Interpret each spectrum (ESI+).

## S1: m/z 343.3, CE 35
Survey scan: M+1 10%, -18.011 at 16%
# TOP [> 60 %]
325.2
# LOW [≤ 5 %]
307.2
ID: Tentative composition C20H39O2S+. This spectrum alone may not be enough to confirm it. Observed at 63.0 min.

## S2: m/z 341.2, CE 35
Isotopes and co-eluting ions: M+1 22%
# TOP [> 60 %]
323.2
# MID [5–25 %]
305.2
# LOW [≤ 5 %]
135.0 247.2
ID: Tentative composition C23H33O2+. This spectrum alone may not be enough to confirm it. Observed at 63.1 min.

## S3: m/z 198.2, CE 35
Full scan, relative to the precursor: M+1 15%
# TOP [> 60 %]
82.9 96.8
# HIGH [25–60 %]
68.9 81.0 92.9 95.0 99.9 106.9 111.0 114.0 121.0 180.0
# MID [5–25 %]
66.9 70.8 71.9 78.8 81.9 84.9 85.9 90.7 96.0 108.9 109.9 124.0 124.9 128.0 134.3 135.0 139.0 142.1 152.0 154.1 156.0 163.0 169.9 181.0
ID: Tentative composition C12H24NO+. This spectrum alone may not be enough to confirm it. Observed at 63.2 min.

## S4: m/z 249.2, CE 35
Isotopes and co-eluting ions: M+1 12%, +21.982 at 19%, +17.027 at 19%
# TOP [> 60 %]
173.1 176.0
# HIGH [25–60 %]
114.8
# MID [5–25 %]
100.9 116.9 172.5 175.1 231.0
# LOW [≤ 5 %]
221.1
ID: Tentative composition C13H29O4+. This spectrum alone may not be enough to confirm it. Observed at 63.3 min.

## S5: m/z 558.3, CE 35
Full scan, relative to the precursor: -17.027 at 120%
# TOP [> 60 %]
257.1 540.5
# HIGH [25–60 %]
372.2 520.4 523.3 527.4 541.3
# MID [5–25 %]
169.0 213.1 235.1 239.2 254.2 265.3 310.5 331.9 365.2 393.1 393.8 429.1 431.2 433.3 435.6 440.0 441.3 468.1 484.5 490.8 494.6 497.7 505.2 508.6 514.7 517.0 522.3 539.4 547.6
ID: Tentative composition C27H44NO11+. This spectrum alone may not be enough to confirm it. Observed at 63.3 min.

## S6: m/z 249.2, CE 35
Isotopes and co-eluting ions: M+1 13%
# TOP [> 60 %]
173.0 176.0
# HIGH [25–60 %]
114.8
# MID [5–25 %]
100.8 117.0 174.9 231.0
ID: Tentative composition C13H29O4+. This spectrum alone may not be enough to confirm it. Observed at 63.4 min.

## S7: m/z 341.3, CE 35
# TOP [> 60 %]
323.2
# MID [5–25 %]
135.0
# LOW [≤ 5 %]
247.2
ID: Tentative composition C23H33O2+. This spectrum alone may not be enough to confirm it. Observed at 63.5 min.

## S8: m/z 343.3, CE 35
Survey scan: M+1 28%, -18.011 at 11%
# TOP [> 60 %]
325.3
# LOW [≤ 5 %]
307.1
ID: Tentative composition C20H39O2S+. This spectrum alone may not be enough to confirm it. Observed at 63.5 min.

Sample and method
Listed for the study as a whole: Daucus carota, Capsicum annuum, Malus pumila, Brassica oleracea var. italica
Instrument: LTQ-FT (Thermo Fisher Scientific)
This injection: organism: Brassica rapa var. pekinensis; tissue: shoot; isolate: KDRI2022_SE62_KP005
Dataset: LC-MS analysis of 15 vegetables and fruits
